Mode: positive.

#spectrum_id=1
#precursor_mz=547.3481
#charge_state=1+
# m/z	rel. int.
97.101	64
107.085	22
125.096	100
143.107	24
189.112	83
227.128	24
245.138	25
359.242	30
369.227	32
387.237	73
Main product ions: 387.237 C20H35O7+, 189.112 C9H17O4+, 125.096 C8H13O+. Ion C28H51O10+, likely [M+H]+ of C28H50O10; structure open. (p = 0.85). Eluted at 5.6 min.

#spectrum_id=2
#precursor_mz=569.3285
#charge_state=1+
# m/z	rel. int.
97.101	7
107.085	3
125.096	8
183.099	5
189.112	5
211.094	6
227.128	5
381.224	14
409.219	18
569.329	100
Best ion formula, uncertain: C28H50NaO10+. Eluted at 5.6 min.

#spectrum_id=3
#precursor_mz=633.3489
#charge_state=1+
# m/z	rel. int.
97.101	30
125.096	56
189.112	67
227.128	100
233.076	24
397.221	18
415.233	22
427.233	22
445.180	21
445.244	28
Best ion formula, uncertain: C31H53O13+. Another ion of the same compound would help confirm this. (p = 0.63). Eluted at 5.6 min.

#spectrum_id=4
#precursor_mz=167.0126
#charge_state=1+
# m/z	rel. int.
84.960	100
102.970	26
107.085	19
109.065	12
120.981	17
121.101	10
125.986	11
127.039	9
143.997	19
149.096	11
Probably not a sample metabolite as such: calcium adduct ion, CaC5H7N2O2+. (p = 0.54). Eluted at 5.6 min.

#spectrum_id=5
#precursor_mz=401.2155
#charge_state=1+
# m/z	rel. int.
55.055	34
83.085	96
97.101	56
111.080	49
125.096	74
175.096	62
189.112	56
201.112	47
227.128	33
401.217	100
Peaks explained: 125.096 C8H13O+, 83.085 C6H11+. Best ion formula, uncertain: C20H33O8+. (p = 0.70). Eluted at 5.6 min.

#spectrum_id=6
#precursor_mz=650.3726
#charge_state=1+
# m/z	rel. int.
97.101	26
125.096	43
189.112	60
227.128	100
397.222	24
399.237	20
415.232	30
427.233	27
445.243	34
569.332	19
Fragments: 227.128 C12H19O4+, 189.112 C9H17O4+. Best ion formula, uncertain: C31H56NO13+. Eluted at 5.6 min.

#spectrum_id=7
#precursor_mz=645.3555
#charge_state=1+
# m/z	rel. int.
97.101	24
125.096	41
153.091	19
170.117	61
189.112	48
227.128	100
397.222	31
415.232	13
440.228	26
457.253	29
Small ions: 170.117 C9H16NO2+, 153.091 C9H13O2+, 125.096 C8H13O+, 97.101 C7H13+. Formula: undetermined. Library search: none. Eluted at 5.6 min.

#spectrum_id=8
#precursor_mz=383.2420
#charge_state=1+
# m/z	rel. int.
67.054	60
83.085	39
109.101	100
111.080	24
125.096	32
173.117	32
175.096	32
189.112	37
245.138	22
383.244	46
Best ion formula, uncertain: C21H35O6+. Another ion of the same compound would help confirm this. (p = 0.52). Eluted at 5.6 min.

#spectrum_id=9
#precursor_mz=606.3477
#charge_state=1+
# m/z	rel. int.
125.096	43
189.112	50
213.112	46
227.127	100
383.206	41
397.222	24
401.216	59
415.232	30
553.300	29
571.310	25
Neutral losses: H2O + NH3 to 571.310. Fragments: 401.216 C20H33O8+, 227.127 C12H19O4+. Best ion formula, uncertain: C29H52NO12+. Eluted at 5.6 min.

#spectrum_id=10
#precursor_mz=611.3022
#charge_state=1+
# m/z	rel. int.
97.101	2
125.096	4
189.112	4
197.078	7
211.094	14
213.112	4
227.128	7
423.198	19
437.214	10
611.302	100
Fragment formulas: 437.214 C21H34NaO8+, 423.198 C20H32NaO8+, 227.128 C12H19O4+, 211.094 C9H16NaO4+, 197.078 C8H14NaO4+, 125.096 C8H13O+. Best ion formula, uncertain: C29H48NaO12+. Eluted at 5.6 min.

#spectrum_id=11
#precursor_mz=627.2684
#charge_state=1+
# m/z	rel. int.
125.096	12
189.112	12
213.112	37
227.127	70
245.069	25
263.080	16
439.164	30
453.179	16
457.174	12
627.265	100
Small ions: 125.096 C8H13O+. Formula: undetermined. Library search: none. Eluted at 5.6 min.

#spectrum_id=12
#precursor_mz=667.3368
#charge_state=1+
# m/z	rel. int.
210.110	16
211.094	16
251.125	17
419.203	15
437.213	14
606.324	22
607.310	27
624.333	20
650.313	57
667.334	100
Formula: undetermined. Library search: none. Eluted at 5.6 min.

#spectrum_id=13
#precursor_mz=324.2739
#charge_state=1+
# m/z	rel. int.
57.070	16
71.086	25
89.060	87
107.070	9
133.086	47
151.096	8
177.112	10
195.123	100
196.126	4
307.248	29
Neutral losses: NH3 to 307.248. Peaks explained: 307.248 C16H35O5+, 195.123 C8H19O5+, 133.086 C6H13O3+, 89.060 C4H9O2+, 71.086 C5H11+, 57.070 C4H9+. [M+NH4]+ of C16H34O5; best candidate, uncertain: CCCCCCCCOCCOCCOCCOCCO. Class: Organooxygen compounds. (p = 0.65). Eluted at 5.6 min.
Possible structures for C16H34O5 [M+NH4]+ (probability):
  CCCCCCCCOCCOCCOCCOCCO (0.65)
  not listed (0.35)

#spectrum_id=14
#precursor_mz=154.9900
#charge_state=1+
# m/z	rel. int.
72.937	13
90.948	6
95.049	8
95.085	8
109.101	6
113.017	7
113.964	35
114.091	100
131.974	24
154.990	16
Probably not a sample metabolite as such: iron adduct ion, FeC4H7N2O+. A better scan would help confirm this. (p = 0.94). Eluted at 5.6 min.

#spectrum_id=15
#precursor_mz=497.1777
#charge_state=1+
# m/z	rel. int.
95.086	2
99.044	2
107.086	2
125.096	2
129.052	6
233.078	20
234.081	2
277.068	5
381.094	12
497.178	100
Best ion formula, uncertain: C25H30NaO9+. A better scan would help confirm this. (p = 0.81). Eluted at 5.6 min.

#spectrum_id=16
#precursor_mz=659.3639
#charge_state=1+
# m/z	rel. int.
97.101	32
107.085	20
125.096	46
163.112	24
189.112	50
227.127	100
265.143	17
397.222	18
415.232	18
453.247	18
Formula candidates: C33H55O13+ 0.85; C34H51N4O9+ 0.08. If right, neutral C33H54O13, [M+H]+. If C33H55O13+: peaks explained: 227.127 C12H19O4+, 189.112 C9H17O4+. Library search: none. Eluted at 5.7 min.

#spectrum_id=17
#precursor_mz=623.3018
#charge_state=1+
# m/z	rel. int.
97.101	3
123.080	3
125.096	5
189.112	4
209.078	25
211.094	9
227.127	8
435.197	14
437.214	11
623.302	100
Assigned ions: 437.214 C21H34NaO8+, 435.197 C21H32NaO8+, 211.094 C9H16NaO4+, 209.078 C9H14NaO4+. Best ion formula, uncertain: C30H48NaO12+. (p = 0.58). Eluted at 5.7 min.

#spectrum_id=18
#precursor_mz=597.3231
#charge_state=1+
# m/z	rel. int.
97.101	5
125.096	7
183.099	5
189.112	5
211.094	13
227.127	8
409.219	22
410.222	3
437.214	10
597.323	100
Peaks explained: 437.214 C21H34NaO8+, 409.219 C20H34NaO7+, 227.127 C12H19O4+, 211.094 C9H16NaO4+, 183.099 C8H16NaO3+, 125.096 C8H13O+. Best ion formula, uncertain: C29H50NaO11+. Eluted at 5.7 min.

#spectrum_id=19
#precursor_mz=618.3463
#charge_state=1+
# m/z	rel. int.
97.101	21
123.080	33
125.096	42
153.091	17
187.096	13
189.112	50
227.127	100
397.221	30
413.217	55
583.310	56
Neutral losses: H2O + NH3 to 583.310. Small ions: 125.096 C8H13O+, 123.080 C8H11O+, 97.101 C7H13+. Formula candidates: C30H52NO12+ 0.21. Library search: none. Eluted at 5.7 min.

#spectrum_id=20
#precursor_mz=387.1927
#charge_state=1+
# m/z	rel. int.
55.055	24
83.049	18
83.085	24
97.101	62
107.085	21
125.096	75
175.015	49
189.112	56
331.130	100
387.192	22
Neutral losses: C4H8 to 331.130. Best ion formula, uncertain: C21H27N2O5+. A better scan would help confirm this. (p = 0.70). Eluted at 5.7 min.

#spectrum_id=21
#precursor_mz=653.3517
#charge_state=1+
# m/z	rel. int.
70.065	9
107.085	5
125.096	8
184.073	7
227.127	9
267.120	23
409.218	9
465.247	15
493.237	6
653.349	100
Small ions: 125.096 C8H13O+, 107.085 C8H11+, 70.065 C4H8N+. Formula: undetermined. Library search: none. Eluted at 5.7 min.

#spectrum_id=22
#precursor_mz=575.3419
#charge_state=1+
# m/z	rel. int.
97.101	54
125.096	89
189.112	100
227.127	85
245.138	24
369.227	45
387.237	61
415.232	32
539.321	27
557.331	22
Neutral losses: H2O to 557.331, 2 H2O to 539.321. Fragments: 387.237 C20H35O7+, 369.227 C20H33O6+, 227.127 C12H19O4+, 189.112 C9H17O4+, 125.096 C8H13O+, 97.101 C7H13+. Best ion formula, uncertain: C29H51O11+. Eluted at 5.7 min.

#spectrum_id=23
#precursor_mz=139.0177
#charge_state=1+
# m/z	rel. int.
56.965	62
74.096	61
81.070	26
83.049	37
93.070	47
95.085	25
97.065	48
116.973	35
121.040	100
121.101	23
Formula: undetermined. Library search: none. Eluted at 5.7 min.

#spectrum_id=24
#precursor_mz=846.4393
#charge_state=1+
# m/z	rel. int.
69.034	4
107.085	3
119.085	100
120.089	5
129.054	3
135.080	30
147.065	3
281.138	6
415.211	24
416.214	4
Small ions: 135.080 C9H11O+, 119.085 C9H11+. Formula: undetermined. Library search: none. Eluted at 5.8 min.

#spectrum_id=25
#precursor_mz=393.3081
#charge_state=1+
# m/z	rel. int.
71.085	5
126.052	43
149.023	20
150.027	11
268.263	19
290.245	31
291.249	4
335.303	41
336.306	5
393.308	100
Best ion formula, uncertain: C21H42N2NaO3+. Another ion of the same compound would help confirm this. (p = 0.86). Eluted at 5.8 min.

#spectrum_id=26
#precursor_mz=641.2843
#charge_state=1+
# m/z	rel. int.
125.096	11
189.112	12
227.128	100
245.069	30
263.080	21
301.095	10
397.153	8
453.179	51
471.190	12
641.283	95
Small ions: 125.096 C8H13O+. Formula: undetermined. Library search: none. Eluted at 5.8 min.

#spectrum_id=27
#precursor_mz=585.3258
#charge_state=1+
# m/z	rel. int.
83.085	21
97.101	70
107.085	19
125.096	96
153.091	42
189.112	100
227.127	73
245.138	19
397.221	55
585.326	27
Assigned ions: 227.127 C12H19O4+, 189.112 C9H17O4+, 125.096 C8H13O+, 97.101 C7H13+. Best ion formula, uncertain: C30H49O11+. Eluted at 5.8 min.

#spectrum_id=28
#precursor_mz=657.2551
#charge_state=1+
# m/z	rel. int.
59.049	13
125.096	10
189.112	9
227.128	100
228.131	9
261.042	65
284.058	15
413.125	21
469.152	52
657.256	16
Small ions: 125.096 C8H13O+, 59.049 C3H7O+. Formula candidates: C35H37N4O9+ 0.12. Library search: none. Eluted at 5.8 min.

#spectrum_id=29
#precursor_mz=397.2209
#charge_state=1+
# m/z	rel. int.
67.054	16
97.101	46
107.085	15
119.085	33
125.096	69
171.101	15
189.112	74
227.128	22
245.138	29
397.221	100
Best ion formula, uncertain: C21H33O7+. Possibly formed in the source. (p = 0.89). Eluted at 5.8 min.

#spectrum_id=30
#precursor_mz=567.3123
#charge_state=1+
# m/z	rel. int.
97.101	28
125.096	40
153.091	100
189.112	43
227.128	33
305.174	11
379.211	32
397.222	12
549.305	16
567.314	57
Best ion formula, uncertain: C28H48NaO10+. Another ion of the same compound would help confirm this. (p = 0.59). Eluted at 5.8 min.

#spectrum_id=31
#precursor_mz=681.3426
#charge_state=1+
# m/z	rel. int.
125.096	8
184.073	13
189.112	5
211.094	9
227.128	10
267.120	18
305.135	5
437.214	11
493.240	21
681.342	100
Small ions: 125.096 C8H13O+. Formula: undetermined. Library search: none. Eluted at 5.8 min.

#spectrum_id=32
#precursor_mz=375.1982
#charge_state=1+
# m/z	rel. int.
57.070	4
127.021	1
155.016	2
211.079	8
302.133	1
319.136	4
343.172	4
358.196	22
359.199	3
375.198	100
Neutral losses: CH4O to 343.172, C4H8 to 319.136. Fragment formulas: 211.079 C11H15O2S+, 57.070 C4H9+. Ion C22H31O3S+, likely [M+H]+ of C22H30O3S; structure open. Class: Benzene and substituted derivatives. (p = 0.76). Eluted at 5.8 min.
Possible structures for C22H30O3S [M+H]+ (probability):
  Cc1cc(O)c(C(C)(C)C)cc1S(=O)c1cc(C(C)(C)C)c(O)cc1C (0.36)
  Cc1cc(S(=O)c2cc(C)c(O)c(C(C)(C)C)c2)cc(C(C)(C)C)c1O (0.18)
  not listed (0.46)

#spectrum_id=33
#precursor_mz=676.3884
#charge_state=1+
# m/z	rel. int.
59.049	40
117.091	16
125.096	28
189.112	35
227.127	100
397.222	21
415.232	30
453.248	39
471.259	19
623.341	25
Small ions: 125.096 C8H13O+, 117.091 C6H13O2+, 59.049 C3H7O+. Formula candidates: C33H58NO13+ 0.29. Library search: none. Eluted at 5.8 min.

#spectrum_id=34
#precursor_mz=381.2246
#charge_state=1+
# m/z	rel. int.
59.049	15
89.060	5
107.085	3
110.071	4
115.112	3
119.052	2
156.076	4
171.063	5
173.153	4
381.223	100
Fragment formulas: 171.063 C6H12NaO4+, 89.060 C4H9O2+, 59.049 C3H7O+. Best ion formula, uncertain: C19H34NaO6+. (p = 0.56). Eluted at 5.8 min.

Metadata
Source given for the study: built environment
MS platform: Q Exactive
Study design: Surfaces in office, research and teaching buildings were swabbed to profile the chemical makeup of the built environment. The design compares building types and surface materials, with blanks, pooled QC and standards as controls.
This injection: surface location: door_handle_lab; setting: research building; method: C18 positive ESI Q Exactive Plus; material: metal surface swab; extract: 50% ethanol
Data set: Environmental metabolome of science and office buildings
Keywords: built environment
Accession: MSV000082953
